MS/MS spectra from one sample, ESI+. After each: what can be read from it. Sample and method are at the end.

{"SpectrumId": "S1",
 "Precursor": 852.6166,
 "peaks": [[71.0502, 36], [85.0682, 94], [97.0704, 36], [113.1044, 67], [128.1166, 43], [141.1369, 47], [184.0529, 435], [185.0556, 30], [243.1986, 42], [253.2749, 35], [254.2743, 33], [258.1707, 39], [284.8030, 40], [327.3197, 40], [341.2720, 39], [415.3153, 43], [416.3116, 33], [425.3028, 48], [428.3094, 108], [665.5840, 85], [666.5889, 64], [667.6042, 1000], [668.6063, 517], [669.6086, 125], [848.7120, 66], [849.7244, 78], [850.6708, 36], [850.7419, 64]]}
Best ion formula, uncertain: C48H87NO9P+. (p = 0.52). Eluted at 594 s.

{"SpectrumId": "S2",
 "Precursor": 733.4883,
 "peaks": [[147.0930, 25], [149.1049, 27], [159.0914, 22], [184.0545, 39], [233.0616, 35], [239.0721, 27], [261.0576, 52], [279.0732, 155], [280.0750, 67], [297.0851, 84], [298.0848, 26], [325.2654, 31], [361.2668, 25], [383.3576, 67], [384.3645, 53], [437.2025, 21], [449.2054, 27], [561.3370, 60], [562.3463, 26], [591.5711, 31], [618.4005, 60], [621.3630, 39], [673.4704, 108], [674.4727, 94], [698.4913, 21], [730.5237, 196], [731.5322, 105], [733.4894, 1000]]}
Low-mass fragments fit 159.0914 C10H11N2+. Eluted at 596 s.

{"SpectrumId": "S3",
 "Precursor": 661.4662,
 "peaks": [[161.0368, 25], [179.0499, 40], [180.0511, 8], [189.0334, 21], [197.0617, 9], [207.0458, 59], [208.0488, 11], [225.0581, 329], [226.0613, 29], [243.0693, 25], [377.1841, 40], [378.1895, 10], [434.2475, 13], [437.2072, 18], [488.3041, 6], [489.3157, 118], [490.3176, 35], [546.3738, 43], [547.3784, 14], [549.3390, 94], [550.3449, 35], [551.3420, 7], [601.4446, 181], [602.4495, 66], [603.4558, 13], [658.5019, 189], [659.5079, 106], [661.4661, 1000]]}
Peaks explained: 549.3390 C29H50NaO8+, 179.0499 C13H7O+. Best ion formula, uncertain: C37H66NaO8+. Eluted at 613 s.

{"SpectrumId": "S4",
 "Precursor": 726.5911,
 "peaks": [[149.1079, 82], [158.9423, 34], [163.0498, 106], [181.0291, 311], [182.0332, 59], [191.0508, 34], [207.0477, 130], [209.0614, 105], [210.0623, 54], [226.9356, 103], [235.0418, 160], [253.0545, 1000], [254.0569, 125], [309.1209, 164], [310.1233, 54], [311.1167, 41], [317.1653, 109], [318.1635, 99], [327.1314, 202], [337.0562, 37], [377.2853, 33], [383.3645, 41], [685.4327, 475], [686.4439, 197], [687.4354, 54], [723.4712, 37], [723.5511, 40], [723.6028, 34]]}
Low-mass fragments fit 163.0498 C8H7N2O2+, 149.1079 C9H13N2+. Eluted at 652 s.

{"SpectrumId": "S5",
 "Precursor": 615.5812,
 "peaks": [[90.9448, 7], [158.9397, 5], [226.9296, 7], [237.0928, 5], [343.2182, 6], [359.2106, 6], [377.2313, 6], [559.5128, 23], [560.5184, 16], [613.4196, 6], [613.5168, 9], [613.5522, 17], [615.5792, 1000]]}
Reads as inorganic or metal-containing ion. A better scan would help confirm this. (p = 0.78). Eluted at 666 s.

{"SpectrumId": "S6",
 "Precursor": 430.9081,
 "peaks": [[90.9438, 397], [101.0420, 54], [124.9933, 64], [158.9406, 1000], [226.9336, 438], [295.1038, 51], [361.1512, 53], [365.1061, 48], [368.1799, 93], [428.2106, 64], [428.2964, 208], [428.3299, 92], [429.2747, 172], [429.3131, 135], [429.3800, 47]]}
Reads as inorganic or metal-containing ion. (p = 0.80). Eluted at 696 s.

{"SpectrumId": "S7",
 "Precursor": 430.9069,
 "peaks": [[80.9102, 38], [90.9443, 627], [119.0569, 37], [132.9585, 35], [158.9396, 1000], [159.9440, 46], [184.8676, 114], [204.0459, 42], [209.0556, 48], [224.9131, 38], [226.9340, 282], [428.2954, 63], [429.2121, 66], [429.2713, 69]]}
Reads as inorganic or metal-containing ion. (p = 0.80). Eluted at 728 s.

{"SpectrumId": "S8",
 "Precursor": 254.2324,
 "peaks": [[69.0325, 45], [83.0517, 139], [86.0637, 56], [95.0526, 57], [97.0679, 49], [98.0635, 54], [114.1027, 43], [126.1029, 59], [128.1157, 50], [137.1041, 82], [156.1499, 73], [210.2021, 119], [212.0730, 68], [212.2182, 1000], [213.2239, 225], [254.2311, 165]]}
Low-mass fragments fit 156.1499 C8H18N3+, 126.1029 C6H12N3+. Eluted at 729 s.

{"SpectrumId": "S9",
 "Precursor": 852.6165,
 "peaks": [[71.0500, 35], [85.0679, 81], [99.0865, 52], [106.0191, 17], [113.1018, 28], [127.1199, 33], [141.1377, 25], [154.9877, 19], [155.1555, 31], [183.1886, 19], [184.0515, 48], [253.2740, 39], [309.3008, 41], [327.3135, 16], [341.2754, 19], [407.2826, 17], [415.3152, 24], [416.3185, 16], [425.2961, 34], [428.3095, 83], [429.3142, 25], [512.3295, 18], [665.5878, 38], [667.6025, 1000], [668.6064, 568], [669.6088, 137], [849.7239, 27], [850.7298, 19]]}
Best ion formula, uncertain: C48H87NO9P+. (p = 0.52). Eluted at 729 s.

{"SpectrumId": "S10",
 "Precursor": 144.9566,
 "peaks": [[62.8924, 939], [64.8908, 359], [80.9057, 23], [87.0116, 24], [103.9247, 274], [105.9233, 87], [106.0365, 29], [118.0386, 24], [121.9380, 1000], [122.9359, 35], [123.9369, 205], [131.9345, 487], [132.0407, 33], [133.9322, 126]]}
Reads as inorganic or metal-containing ion. (p = 0.80). Eluted at 731 s.

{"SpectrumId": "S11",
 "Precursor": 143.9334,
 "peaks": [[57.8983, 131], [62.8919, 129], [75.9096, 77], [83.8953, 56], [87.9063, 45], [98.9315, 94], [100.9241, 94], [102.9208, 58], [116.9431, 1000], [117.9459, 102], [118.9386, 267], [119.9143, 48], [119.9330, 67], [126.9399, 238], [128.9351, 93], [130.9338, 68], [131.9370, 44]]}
Reads as inorganic or metal-containing ion. (p = 0.80). Eluted at 735 s.

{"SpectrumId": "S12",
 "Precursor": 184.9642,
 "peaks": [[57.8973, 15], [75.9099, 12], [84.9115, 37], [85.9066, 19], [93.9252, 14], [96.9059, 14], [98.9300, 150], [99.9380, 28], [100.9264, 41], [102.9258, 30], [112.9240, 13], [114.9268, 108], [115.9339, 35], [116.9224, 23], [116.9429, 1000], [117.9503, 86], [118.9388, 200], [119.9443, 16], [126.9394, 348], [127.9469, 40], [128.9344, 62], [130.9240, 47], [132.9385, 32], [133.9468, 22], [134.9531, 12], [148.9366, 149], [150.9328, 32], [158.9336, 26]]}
Reads as inorganic or metal-containing ion. (p = 0.80). Eluted at 736 s.

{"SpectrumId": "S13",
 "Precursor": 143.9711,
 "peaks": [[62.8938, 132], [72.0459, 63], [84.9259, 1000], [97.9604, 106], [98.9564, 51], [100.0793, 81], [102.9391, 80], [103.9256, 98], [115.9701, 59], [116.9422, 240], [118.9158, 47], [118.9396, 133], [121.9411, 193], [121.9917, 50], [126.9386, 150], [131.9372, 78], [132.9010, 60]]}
Reads as inorganic or metal-containing ion. (p = 0.80). Eluted at 739 s.

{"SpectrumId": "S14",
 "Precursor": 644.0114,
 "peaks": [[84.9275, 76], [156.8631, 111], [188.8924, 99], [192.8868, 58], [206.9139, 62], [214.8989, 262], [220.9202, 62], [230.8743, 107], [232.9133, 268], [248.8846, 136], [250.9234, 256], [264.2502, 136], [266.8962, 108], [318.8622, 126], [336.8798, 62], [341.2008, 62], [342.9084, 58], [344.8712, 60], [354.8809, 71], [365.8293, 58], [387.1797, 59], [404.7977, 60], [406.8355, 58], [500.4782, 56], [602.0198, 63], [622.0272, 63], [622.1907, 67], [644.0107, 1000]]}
Reads as inorganic or metal-containing ion. (p = 0.65). Eluted at 742 s.

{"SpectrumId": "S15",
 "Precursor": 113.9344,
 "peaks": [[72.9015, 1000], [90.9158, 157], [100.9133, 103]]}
Reads as inorganic or metal-containing ion. (p = 0.80). Eluted at 747 s.

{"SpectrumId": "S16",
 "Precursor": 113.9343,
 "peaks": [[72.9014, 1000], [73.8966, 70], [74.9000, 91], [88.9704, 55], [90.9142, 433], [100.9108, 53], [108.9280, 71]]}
Reads as inorganic or metal-containing ion. (p = 0.80). Eluted at 749 s.

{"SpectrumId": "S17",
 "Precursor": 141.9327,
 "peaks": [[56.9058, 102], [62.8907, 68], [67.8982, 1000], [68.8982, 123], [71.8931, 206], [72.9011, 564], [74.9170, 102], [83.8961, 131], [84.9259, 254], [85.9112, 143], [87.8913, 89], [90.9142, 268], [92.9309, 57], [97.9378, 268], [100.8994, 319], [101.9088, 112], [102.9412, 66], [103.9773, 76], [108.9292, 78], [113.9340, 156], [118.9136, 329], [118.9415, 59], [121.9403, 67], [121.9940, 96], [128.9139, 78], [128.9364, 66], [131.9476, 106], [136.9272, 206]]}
Reads as inorganic or metal-containing ion. (p = 0.80). Eluted at 750 s.

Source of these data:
Acquired on: maXis
Method: C18 reverse phase, ESI positive, maXis
Run type: blank
Title: Sarcophyton coral samples from Palau
Accession: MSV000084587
